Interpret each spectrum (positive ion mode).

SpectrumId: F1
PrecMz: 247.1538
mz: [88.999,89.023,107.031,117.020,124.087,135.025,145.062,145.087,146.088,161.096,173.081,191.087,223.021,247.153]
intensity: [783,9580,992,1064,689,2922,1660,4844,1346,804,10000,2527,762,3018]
label: [null,"C3H5O3+",null,"C4H5O4+",null,null,null,"C7H13O3+",null,"C11H13O+ (loss of CH10O4)","C8H13O4+ (loss of C4H10O)",null,null,"precursor"]
Assignment: Ion C12H23O5+, likely [M+H]+ of C12H22O5; structure open. A better scan would help confirm this. (p = 0.91). Elutes at 290 s.
Structure candidates for C12H22O5 [M+H]+, most likely first: dibutyl (s)-malate, CCCCOC(=O)CC(O)C(=O)OCCCC, p=0.17 | butyl 2-(2-butoxy-2-oxoethoxy)acetate, CCCCOC(=O)COCC(=O)OCCCC, p=0.05 | something else, p=0.78

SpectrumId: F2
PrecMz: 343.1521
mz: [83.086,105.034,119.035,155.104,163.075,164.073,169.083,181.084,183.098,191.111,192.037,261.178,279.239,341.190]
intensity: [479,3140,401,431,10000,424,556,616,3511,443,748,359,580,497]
label: ["C6H11+","C7H5O+","C4H7O4+",null,"C10H11O2+",null,null,"C10H13O3+",null,null,null,null,null,null]
Assignment: Tentatively Di(propylene glycol) dibenzoate, CC(COCC(C)OC(=O)c1ccccc1)OC(=O)c1ccccc1 or a related isomer (C20H22O5, [M+H]+). (p = 0.59). Elutes at 293 s.
Structure candidates for C20H22O5 [M+H]+, most likely first: Di(propylene glycol) dibenzoate, CC(COCC(C)OC(=O)c1ccccc1)OC(=O)c1ccccc1, p=0.30 | 2-(2-benzoyloxypropoxy)propyl benzoate, CC(COC(=O)c1ccccc1)OCC(C)OC(=O)c1ccccc1, p=0.20 | 3-(3-benzoyloxypropoxy)propyl benzoate, O=C(OCCCOCCCOC(=O)c1ccccc1)c1ccccc1, p=0.10 | 3-(2-benzoyloxypropoxy)propyl benzoate, CC(COCCCOC(=O)c1ccccc1)OC(=O)c1ccccc1, p=0.04 | something else, p=0.36

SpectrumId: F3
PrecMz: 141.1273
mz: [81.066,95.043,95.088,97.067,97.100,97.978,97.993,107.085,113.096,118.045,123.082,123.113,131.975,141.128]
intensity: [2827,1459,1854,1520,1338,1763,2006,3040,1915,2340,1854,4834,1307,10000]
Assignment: Ion C9H17O+, likely [M+H]+ of C9H16O; structure open. Elutes at 303 s.

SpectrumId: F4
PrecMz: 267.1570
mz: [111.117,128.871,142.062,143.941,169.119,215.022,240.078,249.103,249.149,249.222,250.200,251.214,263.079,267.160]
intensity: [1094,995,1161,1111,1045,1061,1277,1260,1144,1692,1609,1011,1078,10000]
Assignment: Tentative composition C15H23O4+. A better scan would help confirm this. Elutes at 265 s.

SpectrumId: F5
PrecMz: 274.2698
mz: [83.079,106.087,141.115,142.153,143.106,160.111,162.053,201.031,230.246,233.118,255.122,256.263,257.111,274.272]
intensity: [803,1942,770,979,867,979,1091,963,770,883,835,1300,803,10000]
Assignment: Tentative composition C16H36NO2+. A better scan would help confirm this. Elutes at 284 s.

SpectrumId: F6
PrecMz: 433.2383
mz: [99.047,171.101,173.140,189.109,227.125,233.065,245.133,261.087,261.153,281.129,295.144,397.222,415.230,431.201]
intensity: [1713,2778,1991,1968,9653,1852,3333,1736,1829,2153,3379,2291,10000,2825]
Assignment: Losses from the precursor: H2O to 415.230, 2 H2O to 397.222. Elutes at 261 s.

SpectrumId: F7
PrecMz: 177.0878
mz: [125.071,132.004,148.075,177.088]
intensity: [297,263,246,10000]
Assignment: Composition C9H14NaO2+; not identified further. This ion alone may not settle the call. Elutes at 259 s.

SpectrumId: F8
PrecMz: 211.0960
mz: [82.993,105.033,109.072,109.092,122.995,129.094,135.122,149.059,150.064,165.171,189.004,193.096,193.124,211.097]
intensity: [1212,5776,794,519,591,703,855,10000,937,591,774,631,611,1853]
label: [null,"C7H5O+ benzoyl",null,null,null,null,null,"C9H9O2+ (loss of C2H6O2)",null,null,null,null,null,"precursor"]
Assignment: Likely 2-(2-Hydroxyethoxy)ethyl benzoate, O=C(OCCOCCO)c1ccccc1 (C11H14O4, [M+H]+). A better scan would help confirm this. (p = 0.76). Elutes at 295 s.
Structure candidates for C11H14O4 [M+H]+, most likely first: 2-(2-Hydroxyethoxy)ethyl benzoate, O=C(OCCOCCO)c1ccccc1, p=0.76 | something else, p=0.24

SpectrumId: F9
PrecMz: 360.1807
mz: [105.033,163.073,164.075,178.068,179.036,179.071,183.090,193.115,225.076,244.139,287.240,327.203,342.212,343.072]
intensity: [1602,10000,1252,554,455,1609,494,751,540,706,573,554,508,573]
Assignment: Tentative composition C20H26NO5+. Much of the strong signal is not assigned to this ion. Elutes at 303 s.

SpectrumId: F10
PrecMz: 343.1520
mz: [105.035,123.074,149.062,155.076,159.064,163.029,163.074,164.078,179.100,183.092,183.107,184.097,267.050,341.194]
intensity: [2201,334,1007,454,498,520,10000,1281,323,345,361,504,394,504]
label: ["C7H5O+",null,null,null,"C7H11O4+",null,"C10H11O2+",null,null,null,null,null,null,null]
Assignment: Tentatively Di(propylene glycol) dibenzoate, CC(COCC(C)OC(=O)c1ccccc1)OC(=O)c1ccccc1 (C20H22O5, [M+H]+). (p = 0.54). Elutes at 270 s.
Structure candidates for C20H22O5 [M+H]+, most likely first: Di(propylene glycol) dibenzoate, CC(COCC(C)OC(=O)c1ccccc1)OC(=O)c1ccccc1, p=0.54 | 2-(2-benzoyloxypropoxy)propyl benzoate, CC(COC(=O)c1ccccc1)OCC(C)OC(=O)c1ccccc1, p=0.08 | 3-(3-benzoyloxypropoxy)propyl benzoate, O=C(OCCCOCCCOC(=O)c1ccccc1)c1ccccc1, p=0.07 | something else, p=0.31

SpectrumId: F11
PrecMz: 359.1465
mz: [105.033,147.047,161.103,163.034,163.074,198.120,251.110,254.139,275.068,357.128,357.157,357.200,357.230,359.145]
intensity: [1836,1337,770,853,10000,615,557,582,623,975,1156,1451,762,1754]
label: ["C7H5O+",null,null,null,"C10H11O2+",null,null,null,"C18H11O3+ (loss of C2H12O3)",null,null,null,null,"precursor"]
Assignment: Ion C20H23O6+, likely [M+H]+ of C20H22O6; structure open. A better scan would help confirm this. (p = 0.75). Elutes at 302 s.

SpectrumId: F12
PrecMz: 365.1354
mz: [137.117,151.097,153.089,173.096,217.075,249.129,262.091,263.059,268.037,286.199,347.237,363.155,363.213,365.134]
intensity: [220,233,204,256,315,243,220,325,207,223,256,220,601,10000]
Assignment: Tentative composition C20H22NaO5+. This ion alone may not settle the call. Elutes at 289 s.

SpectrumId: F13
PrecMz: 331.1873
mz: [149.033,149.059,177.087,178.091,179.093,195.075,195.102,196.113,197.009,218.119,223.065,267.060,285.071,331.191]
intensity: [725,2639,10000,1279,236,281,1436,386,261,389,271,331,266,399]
label: [null,"C9H9O2+","C9H14NaO2+",null,null,null,"C11H15O3+",null,null,null,null,null,null,"precursor"]
Assignment: Tentative composition C18H28NaO4+. This ion alone may not settle the call. (p = 0.78). Elutes at 260 s.

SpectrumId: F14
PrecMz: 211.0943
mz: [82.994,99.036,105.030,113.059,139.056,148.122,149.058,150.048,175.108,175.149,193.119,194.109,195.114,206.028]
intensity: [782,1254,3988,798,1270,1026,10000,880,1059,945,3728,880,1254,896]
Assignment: Tentative composition C11H15O4+. A better scan would help confirm this. Elutes at 267 s.

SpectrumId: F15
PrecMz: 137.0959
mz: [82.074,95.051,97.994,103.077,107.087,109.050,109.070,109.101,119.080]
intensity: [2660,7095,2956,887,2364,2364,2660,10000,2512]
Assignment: Losses from the precursor: CO to 109.101, CH2O to 107.087. By mass alone: 107.087 C8H11+, 95.051 C6H7O+. Formula candidates: C9H13O+, score 0.43. Elutes at 260 s.

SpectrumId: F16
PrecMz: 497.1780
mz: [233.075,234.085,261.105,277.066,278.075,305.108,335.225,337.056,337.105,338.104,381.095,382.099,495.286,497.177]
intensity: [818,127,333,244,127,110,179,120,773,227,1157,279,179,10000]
label: [null,null,null,"C12H14NaO6+",null,null,null,null,null,null,"C19H18NaO7+",null,null,"precursor"]
Assignment: Ion C25H30NaO9+, likely [M+Na]+ of C25H30O9; structure open. Likely class: Benzene and substituted derivatives. A better scan would help confirm this. (p = 0.86). Elutes at 306 s.

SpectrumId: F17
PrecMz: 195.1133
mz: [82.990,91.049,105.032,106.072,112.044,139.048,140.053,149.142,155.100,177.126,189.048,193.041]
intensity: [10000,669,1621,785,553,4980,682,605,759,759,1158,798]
label: ["H4O3P+",null,null,null,null,null,null,null,null,null,null,null]
Assignment: Ion C8H20O3P+, likely [M+H]+ of C8H19O3P; structure open. A better scan would help confirm this. (p = 0.80). Elutes at 268 s.
Structure candidates for C8H19O3P [M+H]+, most likely first: dibutyl hydrogen phosphite, CCCCOP(O)OCCCC, p=0.10 | something else, p=0.90

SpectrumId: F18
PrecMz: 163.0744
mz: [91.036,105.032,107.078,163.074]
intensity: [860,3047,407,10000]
label: [null,"C7H5O+ (loss of C3H6O)",null,"precursor"]
Assignment: Tentative composition C10H11O2+. Possibly formed in the source. (p = 0.79). Elutes at 278 s.

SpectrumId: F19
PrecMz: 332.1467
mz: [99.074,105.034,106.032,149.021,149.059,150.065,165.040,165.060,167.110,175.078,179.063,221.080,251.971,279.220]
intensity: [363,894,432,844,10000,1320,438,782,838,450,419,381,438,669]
label: [null,"C7H5O+",null,"C8H5O3+","C9H9O2+",null,null,null,null,null,null,null,null,null]
Assignment: Ion C18H22NO5+, likely [M+NH4]+ of C18H18O5; structure open. A better scan would help confirm this. (p = 0.71). Elutes at 285 s.
Structure candidates for C18H18O5 [M+NH4]+, most likely first: Diethylene glycol dibenzoate, O=C(OCCOCCOC(=O)c1ccccc1)c1ccccc1, p=0.32 | something else, p=0.68

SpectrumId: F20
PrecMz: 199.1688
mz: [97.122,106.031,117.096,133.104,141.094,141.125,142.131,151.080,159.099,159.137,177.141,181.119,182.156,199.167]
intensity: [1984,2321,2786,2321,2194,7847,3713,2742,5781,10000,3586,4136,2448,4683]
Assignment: Composition C12H23O2+; not identified further. Much of the strong signal is not assigned to this ion. Elutes at 305 s.

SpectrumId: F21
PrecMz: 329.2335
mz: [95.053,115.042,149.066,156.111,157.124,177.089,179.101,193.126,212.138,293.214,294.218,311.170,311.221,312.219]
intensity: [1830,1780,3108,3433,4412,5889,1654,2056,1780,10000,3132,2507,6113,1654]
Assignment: Tentative composition C18H33O5+. A better scan would help confirm this. Much of the strong signal is not assigned to this ion. Elutes at 264 s.

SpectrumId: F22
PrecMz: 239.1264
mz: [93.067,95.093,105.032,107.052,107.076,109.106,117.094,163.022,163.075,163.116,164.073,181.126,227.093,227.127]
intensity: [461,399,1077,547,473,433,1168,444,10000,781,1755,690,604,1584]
label: [null,null,null,null,null,null,null,null,"C10H11O2+ (loss of C3H8O2)",null,null,null,null,null]
Assignment: Ion C13H19O4+, likely [M+H]+ of C13H18O4; structure open. Likely class: Benzene and substituted derivatives. A better scan would help confirm this. (p = 0.91). Elutes at 272 s.
Structure candidates for C13H18O4 [M+H]+, most likely first: 1-(2-hydroxypropoxy)propan-2-yl benzoate, CC(O)COCC(C)OC(=O)c1ccccc1, p=0.30 | 3-(3-hydroxypropoxy)propyl benzoate, O=C(OCCCOCCCO)c1ccccc1, p=0.11 | 2-(2-hydroxypropoxy)propyl benzoate, CC(O)COC(C)COC(=O)c1ccccc1, p=0.05 | 1-(1-hydroxypropan-2-yloxy)propan-2-yl benzoate, CC(CO)OCC(C)OC(=O)c1ccccc1, p=0.05 | 2-(1-hydroxypropan-2-yloxy)propyl benzoate, CC(CO)OC(C)COC(=O)c1ccccc1, p=0.03 | something else, p=0.46

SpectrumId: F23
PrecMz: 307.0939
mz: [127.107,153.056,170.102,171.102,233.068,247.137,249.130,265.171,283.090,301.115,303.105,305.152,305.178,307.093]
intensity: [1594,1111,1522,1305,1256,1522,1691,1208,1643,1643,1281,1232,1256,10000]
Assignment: Tentative composition C17H16NaO4+. This ion alone may not settle the call. Elutes at 302 s.

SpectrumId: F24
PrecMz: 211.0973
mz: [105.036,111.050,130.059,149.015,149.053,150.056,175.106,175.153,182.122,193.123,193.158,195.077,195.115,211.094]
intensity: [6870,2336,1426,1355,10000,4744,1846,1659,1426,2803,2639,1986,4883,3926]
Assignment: Tentative composition C11H15O4+. A better scan would help confirm this. Much of the strong signal is not assigned to this ion. Elutes at 268 s.

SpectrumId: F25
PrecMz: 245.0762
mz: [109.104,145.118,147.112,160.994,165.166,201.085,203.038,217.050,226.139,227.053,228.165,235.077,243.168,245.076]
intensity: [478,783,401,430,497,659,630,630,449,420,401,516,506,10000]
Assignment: Composition C12H14NaO4+; not identified further. This ion alone may not settle the call. Elutes at 283 s.

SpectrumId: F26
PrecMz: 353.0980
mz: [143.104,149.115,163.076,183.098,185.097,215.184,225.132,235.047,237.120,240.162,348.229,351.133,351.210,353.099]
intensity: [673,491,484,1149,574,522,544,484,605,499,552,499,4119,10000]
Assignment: Tentative composition C18H18NaO6+. This ion alone may not settle the call. Elutes at 278 s.

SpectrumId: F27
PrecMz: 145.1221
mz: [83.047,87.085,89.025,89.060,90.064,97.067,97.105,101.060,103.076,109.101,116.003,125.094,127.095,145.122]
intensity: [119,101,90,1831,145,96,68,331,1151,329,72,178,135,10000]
label: [null,null,null,null,null,null,null,"C5H9O2+ (loss of C3H8)","C5H11O2+ (loss of C3H6)","C8H13+ (loss of 2 H2O)",null,null,null,"precursor"]
Assignment: Ion C8H17O2+, likely [M+H]+ of C8H16O2; structure open. A better scan would help confirm this. (p = 0.91). Elutes at 276 s.
Structure candidates for C8H16O2 [M+H]+, most likely first: octanoate, CCCCCCCC(=O)O, p=0.21 | 6-Methylheptanoic acid, CC(C)CCCCC(=O)O, p=0.05 | Methyl heptanoate, CCCCCCC(=O)OC, p=0.04 | something else, p=0.70

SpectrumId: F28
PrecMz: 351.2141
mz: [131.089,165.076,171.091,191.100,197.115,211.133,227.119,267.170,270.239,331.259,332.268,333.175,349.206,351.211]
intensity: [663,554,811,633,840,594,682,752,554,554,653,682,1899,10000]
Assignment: Tentative composition C18H32NaO5+. This ion alone may not settle the call. Elutes at 267 s.

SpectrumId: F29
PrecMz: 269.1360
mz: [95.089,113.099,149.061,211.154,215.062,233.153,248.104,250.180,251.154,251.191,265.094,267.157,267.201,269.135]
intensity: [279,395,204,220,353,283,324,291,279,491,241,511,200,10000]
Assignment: Composition C12H22NaO5+; not identified further. This ion alone may not settle the call. Elutes at 286 s.

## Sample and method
Source given for the study: environmental samples
Mass spectrometer: maXis
This injection: setting: temperate forest facility; method: reverse phase C18, positive ESI, maXis II; material: soil swab near human cadaver; treatment: cadaver decomposition
Dataset: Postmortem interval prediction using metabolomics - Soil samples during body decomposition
